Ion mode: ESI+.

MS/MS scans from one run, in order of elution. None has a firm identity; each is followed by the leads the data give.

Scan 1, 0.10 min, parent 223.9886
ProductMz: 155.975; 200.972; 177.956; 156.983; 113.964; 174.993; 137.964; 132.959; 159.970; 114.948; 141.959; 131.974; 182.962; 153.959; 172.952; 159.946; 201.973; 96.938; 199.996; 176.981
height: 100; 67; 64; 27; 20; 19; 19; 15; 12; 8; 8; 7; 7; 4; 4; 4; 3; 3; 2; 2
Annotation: Reads as inorganic or metal-containing ion.

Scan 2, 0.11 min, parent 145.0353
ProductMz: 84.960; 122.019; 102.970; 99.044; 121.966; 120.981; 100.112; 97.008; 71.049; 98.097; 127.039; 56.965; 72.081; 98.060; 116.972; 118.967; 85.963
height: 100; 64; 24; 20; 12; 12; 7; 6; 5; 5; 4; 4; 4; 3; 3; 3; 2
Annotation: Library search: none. Formula: undetermined. Low-mass fragments fit 99.044 C5H7O2+.

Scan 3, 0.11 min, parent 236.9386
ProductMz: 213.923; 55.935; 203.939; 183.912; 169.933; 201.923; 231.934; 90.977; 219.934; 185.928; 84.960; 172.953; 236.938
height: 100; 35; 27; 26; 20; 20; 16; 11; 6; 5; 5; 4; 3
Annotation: Reads as inorganic or metal-containing ion.

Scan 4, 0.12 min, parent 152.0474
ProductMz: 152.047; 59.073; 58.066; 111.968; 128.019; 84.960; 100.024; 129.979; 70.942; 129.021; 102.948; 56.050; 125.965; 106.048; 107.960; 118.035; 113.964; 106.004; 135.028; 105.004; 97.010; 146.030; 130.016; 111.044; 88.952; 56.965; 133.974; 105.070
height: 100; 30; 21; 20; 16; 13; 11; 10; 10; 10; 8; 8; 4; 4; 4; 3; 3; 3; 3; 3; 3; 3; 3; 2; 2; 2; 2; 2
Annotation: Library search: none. Formula: undetermined. Low-mass fragments fit 111.044 C6H7O2+, 58.066 C3H8N+, 56.050 C3H6N+.

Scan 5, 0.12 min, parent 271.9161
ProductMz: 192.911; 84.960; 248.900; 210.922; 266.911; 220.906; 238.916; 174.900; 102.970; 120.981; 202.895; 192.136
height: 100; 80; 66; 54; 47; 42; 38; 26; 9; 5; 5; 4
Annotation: Reads as inorganic or metal-containing ion.

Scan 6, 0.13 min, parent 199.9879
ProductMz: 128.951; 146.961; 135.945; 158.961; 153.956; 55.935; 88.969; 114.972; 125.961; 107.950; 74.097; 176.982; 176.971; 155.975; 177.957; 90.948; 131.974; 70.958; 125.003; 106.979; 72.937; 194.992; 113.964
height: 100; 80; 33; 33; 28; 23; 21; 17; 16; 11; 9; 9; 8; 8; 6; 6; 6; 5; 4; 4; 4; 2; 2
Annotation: Reads as inorganic or metal-containing ion.

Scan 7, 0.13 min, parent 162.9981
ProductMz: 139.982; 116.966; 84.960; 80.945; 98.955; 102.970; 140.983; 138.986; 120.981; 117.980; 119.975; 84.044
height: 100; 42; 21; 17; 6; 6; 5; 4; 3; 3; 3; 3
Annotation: Reads as inorganic or metal-containing ion.

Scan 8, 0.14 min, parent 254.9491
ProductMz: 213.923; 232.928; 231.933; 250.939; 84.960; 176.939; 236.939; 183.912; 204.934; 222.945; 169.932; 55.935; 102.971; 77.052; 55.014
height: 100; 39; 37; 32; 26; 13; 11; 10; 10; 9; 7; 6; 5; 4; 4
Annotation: Reads as inorganic or metal-containing ion.

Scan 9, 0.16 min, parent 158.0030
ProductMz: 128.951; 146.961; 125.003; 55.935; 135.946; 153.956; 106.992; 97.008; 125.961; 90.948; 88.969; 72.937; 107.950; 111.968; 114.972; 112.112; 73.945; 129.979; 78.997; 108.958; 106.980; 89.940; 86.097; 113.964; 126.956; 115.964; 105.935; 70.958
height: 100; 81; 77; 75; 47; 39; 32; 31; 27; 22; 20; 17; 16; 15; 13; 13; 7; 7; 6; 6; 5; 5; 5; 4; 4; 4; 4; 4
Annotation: Reads as inorganic or metal-containing ion.

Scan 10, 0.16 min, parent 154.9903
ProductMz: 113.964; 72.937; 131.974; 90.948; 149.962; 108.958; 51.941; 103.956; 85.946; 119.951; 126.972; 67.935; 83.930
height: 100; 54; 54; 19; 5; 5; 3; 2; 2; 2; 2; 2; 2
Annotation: Reads as inorganic or metal-containing ion.

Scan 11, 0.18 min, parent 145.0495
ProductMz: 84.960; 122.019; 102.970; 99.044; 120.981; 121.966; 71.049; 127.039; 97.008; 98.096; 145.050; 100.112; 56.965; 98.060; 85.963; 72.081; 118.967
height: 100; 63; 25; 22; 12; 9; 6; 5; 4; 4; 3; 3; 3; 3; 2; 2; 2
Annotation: Ion formula C6H9O4+; adduct and structure open. This scan alone may not settle the call. Some main peaks are unassigned, so the spectrum may be mixed.

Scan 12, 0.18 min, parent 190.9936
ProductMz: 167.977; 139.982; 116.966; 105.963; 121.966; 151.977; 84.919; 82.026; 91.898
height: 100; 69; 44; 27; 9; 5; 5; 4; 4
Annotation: Reads as inorganic or metal-containing ion.

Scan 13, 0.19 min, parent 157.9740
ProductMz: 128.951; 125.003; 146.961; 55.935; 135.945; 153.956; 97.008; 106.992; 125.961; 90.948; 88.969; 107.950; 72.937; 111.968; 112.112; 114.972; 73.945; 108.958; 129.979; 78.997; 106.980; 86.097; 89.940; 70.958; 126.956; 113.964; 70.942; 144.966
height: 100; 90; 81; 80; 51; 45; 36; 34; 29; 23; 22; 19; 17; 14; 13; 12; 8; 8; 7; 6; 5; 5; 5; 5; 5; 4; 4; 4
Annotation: Reads as inorganic or metal-containing ion.

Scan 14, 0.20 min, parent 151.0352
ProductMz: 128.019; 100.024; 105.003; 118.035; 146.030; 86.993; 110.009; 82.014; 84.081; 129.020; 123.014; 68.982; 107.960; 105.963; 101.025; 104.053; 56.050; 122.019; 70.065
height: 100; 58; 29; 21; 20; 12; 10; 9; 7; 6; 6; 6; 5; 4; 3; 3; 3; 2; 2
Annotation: Reads as magnesium adduct ion (MgC5H7N2O2+).

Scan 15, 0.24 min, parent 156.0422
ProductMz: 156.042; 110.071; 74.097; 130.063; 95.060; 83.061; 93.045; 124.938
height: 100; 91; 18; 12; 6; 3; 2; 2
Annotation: Reads as inorganic or metal-containing ion. This scan alone may not settle the call.

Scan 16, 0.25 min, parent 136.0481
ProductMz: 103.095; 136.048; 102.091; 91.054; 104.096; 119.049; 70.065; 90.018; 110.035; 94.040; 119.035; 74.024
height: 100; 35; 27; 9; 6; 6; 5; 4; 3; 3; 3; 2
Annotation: Best ion formula, uncertain: C4H7N3NaO+. Another ion of the same compound would help confirm this.

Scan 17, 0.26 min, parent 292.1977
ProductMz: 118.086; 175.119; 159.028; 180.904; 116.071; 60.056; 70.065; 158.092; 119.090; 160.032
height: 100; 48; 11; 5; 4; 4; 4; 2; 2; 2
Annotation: Best ion formula, uncertain: C11H26N5O4+. Another ion of the same compound would help confirm this.
Peak assignments: m/z 175.119 C6H15N4O2+; m/z 159.028 C4H5N3O4+•; m/z 118.086 C5H12NO2+; m/z 116.071 C5H10NO2+

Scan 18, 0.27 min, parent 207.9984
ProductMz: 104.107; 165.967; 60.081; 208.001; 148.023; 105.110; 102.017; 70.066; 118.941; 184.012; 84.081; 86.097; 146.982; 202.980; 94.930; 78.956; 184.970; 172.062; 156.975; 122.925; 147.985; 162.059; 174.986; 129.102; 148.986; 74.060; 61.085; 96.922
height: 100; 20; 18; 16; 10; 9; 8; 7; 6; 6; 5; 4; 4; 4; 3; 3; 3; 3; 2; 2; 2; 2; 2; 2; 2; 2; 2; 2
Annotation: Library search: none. Formula: undetermined.

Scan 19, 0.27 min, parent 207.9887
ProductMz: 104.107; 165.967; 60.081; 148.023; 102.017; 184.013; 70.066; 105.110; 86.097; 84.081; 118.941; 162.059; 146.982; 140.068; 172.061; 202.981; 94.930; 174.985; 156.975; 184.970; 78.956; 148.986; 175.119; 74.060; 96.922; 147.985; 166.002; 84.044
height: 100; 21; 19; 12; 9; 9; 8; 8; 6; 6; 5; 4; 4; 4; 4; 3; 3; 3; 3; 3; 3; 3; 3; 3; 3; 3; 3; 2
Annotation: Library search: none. Formula: undetermined.
